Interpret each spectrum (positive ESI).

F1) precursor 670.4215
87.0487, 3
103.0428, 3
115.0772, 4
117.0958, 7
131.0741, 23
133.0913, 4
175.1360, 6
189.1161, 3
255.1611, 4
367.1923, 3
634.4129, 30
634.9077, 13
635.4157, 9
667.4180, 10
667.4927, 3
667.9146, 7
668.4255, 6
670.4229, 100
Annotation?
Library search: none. Formula: undetermined. RT 8.0 min.

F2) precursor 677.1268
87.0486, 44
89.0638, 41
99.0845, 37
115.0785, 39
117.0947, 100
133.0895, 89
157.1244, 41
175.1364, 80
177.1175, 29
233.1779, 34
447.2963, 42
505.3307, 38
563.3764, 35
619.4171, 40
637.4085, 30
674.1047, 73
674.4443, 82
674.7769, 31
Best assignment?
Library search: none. Formula: undetermined. RT 9.1 min.

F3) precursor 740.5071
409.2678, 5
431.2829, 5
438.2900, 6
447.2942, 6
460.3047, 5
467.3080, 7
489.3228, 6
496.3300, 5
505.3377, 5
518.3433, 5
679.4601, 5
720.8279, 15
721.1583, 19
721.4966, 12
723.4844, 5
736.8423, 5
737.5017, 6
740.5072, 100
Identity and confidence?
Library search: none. Formula: undetermined. Mass differences fit NH3 to 723.4844. RT 11.4 min.

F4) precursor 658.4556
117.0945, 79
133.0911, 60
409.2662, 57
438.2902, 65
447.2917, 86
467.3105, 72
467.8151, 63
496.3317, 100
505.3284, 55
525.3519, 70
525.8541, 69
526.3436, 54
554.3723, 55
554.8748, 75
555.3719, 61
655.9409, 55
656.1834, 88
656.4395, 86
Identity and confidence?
Ion formula probably C35H64NO10+. RT 12.1 min.

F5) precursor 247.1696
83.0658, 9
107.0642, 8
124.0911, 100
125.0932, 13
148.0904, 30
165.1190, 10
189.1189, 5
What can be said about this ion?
Ion formula probably C12H19N6+. A better scan would help confirm this. Some main peaks are unassigned, so the spectrum may be mixed. RT 12.3 min.

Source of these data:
Species: Mus musculus
Mass spectrometer: impact
Preparation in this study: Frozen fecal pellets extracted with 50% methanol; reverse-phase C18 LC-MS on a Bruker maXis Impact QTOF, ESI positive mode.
Sample: infection phase: post; health: Chagas disease (infected); extract: 50% methanol; method: LC-MS C18 positive ESI, maXis Impact; material: feces; latitude and longitude as deposited: 32.84 N, 117.26 W; treatment: Trypanosoma cruzi infection (CL+Luc); time: day 21 post-infection
Keywords: Chagas, fecal, Trypanosoma cruzi
Repository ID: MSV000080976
